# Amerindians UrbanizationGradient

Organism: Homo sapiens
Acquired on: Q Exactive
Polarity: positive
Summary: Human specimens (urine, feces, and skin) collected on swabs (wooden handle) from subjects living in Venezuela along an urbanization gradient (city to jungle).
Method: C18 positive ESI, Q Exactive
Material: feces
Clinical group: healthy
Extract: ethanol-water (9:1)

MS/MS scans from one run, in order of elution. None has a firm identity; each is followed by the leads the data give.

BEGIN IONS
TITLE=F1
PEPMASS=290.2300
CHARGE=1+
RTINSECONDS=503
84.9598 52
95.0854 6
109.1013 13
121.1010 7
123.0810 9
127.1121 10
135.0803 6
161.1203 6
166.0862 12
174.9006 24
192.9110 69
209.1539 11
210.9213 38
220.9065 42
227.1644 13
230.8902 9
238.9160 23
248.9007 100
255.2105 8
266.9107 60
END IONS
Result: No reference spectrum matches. No confident formula.

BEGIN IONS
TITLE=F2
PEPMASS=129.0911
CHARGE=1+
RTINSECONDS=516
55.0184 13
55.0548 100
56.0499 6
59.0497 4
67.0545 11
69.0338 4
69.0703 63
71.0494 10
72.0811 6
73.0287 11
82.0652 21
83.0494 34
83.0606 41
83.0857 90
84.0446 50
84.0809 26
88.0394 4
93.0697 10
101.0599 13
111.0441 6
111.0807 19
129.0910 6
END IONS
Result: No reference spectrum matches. No confident formula. Mass differences fit H2O to 111.0807, CH2O2 to 83.0857, C2H6O to 83.0494, C2H4O2 to 69.0703. By mass alone: 84.0809 C5H10N+, 84.0446 C4H6NO+, 83.0857 C6H11+, 83.0606 C4H7N2+, 82.0652 C5H8N+, 73.0287 C3H5O2+, 72.0811 C4H10N+, 69.0703 C5H9+, 67.0545 C5H7+, 56.0499 C3H6N+, 55.0548 C4H7+, 55.0184 C3H3O+.

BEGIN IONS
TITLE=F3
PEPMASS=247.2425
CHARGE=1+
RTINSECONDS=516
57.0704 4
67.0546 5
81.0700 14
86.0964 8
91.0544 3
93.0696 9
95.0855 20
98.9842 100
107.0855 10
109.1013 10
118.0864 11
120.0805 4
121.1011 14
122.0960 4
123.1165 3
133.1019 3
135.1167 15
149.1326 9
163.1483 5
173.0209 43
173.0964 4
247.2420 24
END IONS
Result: Ion formula C18H31+; adduct and structure open. Some main peaks are unassigned, so the spectrum may be mixed.

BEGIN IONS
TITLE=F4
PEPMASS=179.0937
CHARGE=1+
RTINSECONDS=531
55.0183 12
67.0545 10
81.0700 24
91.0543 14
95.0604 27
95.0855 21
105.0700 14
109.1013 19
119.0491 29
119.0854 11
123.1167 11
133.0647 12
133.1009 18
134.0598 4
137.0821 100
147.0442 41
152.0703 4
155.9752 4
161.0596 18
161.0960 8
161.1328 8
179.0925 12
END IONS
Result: Best ion formula, uncertain: C8H11N4O+. This scan alone may not settle the call. (p = 0.73).
Fragment ions: m/z 179.0925 precursor | m/z 161.0596 C8H7N3O+• | m/z 137.0821 C6H9N4+ | m/z 133.0647 C7H7N3+• | m/z 95.0604 C5H7N2+ | m/z 81.0700 C6H9+ | m/z 67.0545 C5H7+ | m/z 55.0183 C3H3O+
